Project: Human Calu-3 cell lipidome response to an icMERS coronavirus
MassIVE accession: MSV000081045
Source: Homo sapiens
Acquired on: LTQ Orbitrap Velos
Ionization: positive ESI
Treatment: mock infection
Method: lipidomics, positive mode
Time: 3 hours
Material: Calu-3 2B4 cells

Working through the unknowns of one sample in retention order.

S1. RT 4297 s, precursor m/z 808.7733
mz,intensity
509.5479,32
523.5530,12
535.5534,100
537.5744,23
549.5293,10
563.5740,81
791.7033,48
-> Tentative composition C51H102NO5+.

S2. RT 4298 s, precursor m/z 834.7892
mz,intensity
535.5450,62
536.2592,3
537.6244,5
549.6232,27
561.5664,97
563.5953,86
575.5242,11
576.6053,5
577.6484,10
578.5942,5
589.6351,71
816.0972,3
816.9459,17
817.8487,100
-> Tentative composition C53H104NO5+.

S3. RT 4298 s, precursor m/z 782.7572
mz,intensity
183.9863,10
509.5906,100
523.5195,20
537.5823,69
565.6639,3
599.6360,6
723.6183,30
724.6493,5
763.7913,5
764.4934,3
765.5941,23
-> Tentative composition C49H100NO5+. A better scan would help confirm this.

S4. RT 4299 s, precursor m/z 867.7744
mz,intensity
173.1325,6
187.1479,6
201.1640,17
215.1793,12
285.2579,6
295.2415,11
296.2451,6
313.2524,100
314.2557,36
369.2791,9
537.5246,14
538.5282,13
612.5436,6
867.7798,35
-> Tentative composition C57H103O5+.

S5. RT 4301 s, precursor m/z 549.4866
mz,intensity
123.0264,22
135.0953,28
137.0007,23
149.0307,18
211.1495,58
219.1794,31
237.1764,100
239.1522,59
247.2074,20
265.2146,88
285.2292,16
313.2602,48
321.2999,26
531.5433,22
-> Tentative composition C35H65O4+. Much of the strong signal is not assigned to this ion.

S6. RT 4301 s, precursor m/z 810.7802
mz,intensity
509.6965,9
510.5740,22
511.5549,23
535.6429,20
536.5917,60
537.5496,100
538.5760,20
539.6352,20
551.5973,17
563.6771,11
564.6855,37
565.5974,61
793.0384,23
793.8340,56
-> Tentative composition C51H102NO5+. The selected precursor is its M+2 isotope peak.

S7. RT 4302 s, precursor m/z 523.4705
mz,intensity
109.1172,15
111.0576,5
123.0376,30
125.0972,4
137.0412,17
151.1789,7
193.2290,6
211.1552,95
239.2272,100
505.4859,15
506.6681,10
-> Composition C33H63O4+; not identified further. A better scan would help confirm this. Much of the strong signal is not assigned to this ion.

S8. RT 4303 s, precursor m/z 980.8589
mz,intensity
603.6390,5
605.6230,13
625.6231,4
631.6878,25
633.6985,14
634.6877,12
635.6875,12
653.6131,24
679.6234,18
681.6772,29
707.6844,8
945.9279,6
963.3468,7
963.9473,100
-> Composition C63H114NO6+; not identified further. A better scan would help confirm this.

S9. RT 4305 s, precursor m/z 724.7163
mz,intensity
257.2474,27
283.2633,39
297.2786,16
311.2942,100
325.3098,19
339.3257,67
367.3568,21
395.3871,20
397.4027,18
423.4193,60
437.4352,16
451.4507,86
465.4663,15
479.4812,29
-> [M+NH4]+ of C46H90O4; a weak lead is 2-hexadecanoyloxytetradecyl hexadecanoate, CCCCCCCCCCCCCCCC(=O)OCC(CCCCCCCCCCCC)OC(=O)CCCCCCCCCCCCCCC or something close to it. Confidence 0.51.

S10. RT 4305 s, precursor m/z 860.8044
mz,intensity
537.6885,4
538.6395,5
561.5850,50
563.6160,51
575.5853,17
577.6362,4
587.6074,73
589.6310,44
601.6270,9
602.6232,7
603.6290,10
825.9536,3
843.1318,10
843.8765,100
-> Tentative composition C55H106NO5+. A better scan would help confirm this.

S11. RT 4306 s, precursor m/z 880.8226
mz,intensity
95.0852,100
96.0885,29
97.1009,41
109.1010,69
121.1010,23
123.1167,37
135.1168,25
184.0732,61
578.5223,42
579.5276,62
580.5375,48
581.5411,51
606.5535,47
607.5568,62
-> Low-mass fragments fit 135.1168 C10H15+, 123.1167 C9H15+, 109.1010 C8H13+, 97.1009 C7H13+, 95.0852 C7H11+.

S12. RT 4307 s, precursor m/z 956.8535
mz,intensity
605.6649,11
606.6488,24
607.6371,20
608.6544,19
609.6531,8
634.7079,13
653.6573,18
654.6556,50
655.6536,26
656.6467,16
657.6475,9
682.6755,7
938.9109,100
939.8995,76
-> Tentative composition C61H112NO6+. The selected precursor is its M+2 isotope peak.

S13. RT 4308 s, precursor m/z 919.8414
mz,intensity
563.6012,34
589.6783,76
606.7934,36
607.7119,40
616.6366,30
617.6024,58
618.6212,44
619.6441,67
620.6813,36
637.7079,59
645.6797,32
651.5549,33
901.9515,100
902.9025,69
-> Tentative composition C57H111N2O6+. This ion alone may not settle the call.

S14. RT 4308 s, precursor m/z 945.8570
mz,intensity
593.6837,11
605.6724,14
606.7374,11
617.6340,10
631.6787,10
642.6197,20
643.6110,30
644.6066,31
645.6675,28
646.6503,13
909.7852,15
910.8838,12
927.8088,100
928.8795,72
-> Tentative composition C59H113N2O6+. This ion alone may not settle the call.

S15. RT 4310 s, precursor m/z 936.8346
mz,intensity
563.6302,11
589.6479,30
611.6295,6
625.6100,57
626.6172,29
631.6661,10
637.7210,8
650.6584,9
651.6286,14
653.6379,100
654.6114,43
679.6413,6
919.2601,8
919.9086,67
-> Tentative composition C61H110NO5+. A better scan would help confirm this.
